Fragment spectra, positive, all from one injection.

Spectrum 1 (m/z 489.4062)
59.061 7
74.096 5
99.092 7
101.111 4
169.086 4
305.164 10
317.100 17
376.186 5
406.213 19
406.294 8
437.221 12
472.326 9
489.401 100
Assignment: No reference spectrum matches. No formula scored well. By mass alone: 99.092 C5H11N2+, 74.096 C4H12N+, 59.061 C2H7N2+. RT 325 s.

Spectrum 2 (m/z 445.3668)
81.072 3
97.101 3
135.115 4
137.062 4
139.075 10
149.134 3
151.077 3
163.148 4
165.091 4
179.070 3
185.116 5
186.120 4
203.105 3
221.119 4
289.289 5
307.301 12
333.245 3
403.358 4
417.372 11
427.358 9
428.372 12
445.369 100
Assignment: Ion formula probably C29H49O3+. Estimated probability 0.75. RT 326 s.
Structure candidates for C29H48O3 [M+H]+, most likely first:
Cc1c(C)c2c(c(C)c1O)CC(=O)C(C)(CCCC(C)CCCC(C)CCCC(C)C)O2 (7%)
Cc1c(C)c2c(c(C=O)c1O)CCC(C)(CCCC(C)CCCC(C)CCCC(C)C)O2 (6%)
Cc1c(C)c2c(c(C)c1O)C(=O)CC(C)(CCCC(C)CCCC(C)CCCC(C)C)O2 (4%)
something else (83%)

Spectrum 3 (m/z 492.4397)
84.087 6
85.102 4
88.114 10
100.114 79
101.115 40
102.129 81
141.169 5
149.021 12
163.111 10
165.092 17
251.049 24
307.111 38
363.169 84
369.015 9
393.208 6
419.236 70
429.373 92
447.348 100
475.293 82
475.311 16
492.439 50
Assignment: Ion formula probably C31H58NO3+. This scan alone may not settle the call. RT 327 s.

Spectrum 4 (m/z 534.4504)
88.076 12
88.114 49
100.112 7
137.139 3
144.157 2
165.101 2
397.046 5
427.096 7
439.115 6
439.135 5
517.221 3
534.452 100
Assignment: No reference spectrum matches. No formula scored well. By mass alone: 100.112 C6H14N+, 88.076 C4H10NO+. RT 327 s.

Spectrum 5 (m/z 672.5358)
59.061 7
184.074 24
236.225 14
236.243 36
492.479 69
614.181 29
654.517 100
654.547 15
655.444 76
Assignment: Ion formula probably C38H74NO8+. This scan alone may not settle the call. RT 328 s.

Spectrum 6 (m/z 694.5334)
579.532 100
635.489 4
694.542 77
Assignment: Likely inorganic or metal-containing ion. Estimated probability 0.80. RT 328 s.

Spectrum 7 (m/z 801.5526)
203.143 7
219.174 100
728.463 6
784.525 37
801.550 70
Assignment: Tentatively Irganox 3114, CC(C)(C)c1cc(Cn2c(=O)n(Cc3cc(C(C)(C)C)c(O)c(C(C)(C)C)c3)c(=O)n(Cc3cc(C(C)(C)C)c(O)c(C(C)(C)C)c3)c2=O)cc(C(C)(C)C)c1O (C48H69N3O6, [M+NH4]+). Estimated probability 0.66. RT 332 s.
Structure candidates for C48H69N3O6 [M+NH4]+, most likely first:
Irganox 3114, CC(C)(C)c1cc(Cn2c(=O)n(Cc3cc(C(C)(C)C)c(O)c(C(C)(C)C)c3)c(=O)n(Cc3cc(C(C)(C)C)c(O)c(C(C)(C)C)c3)c2=O)cc(C(C)(C)C)c1O (66%)
something else (34%)

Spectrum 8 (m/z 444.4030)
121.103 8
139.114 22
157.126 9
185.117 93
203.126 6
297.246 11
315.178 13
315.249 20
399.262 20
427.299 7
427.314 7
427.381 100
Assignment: Ion formula probably C26H54NO4+. This ion alone may not settle the call. Estimated probability 0.66. RT 334 s.

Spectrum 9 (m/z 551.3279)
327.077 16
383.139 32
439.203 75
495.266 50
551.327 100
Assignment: Tentatively bis(2,4-ditert-butylphenyl) phenyl phosphate, CC(C)(C)c1ccc(OP(=O)(Oc2ccccc2)Oc2ccc(C(C)(C)C)cc2C(C)(C)C)c(C(C)(C)C)c1 (C34H47O4P, [M+H]+). Class: Organic phosphoric acids and derivatives. Estimated probability 0.55. RT 334 s.
Structure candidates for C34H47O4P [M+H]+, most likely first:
bis(2,4-ditert-butylphenyl) phenyl phosphate, CC(C)(C)c1ccc(OP(=O)(Oc2ccccc2)Oc2ccc(C(C)(C)C)cc2C(C)(C)C)c(C(C)(C)C)c1 (55%)
something else (45%)

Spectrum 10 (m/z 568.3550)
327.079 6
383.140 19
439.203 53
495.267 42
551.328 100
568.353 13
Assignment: Likely formula C34H47O4P ([M+NH4]+, ion C34H51NO4P+). Estimated probability 0.90. RT 334 s.
Structure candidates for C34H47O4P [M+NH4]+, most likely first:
bis(2,4-ditert-butylphenyl) phenyl phosphate, CC(C)(C)c1ccc(OP(=O)(Oc2ccccc2)Oc2ccc(C(C)(C)C)cc2C(C)(C)C)c(C(C)(C)C)c1 (22%)
CC(C)(C)c1ccc(OP(=O)(Oc2ccc(C(C)(C)C)cc2)Oc2ccc(C(C)(C)C)cc2C(C)(C)C)cc1 (in silico) (12%)
something else (66%)

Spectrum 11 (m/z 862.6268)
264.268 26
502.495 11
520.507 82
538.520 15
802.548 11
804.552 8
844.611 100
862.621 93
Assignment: A weak lead: Hex2Cer 34:1;O2, C46H87NO13, [M+H]+. Estimated probability 0.67. RT 350 s.

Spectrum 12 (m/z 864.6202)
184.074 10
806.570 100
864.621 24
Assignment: Ion formula probably C46H88NO13+. What was isolated is the M+2 isotope of that ion. RT 354 s.

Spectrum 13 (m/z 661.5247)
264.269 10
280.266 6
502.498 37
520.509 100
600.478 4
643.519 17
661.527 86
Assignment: Probably PE-Cer 34:1;O2, C36H73N2O6P, as [M+H]+. Estimated probability 0.73. RT 355 s.

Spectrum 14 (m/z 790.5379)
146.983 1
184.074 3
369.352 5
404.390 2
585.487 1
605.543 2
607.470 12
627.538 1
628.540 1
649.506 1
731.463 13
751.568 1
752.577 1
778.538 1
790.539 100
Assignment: Ion formula probably C43H78NNaO8P+. RT 356 s.

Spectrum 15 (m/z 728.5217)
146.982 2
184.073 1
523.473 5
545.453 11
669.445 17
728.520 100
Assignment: Likely formula C38H76NO8P ([M+Na]+, ion C38H76NNaO8P+). Class: Glycerophospholipids. Estimated probability 0.75. RT 358 s.

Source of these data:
Sample origin: Homo sapiens
Run details: treatment: rest; material: plasma; method: reversed-phase LC-MS, positive mode, QTOF; clinical group: scleroderma, high risk, borderline pulmonary pressures
Title: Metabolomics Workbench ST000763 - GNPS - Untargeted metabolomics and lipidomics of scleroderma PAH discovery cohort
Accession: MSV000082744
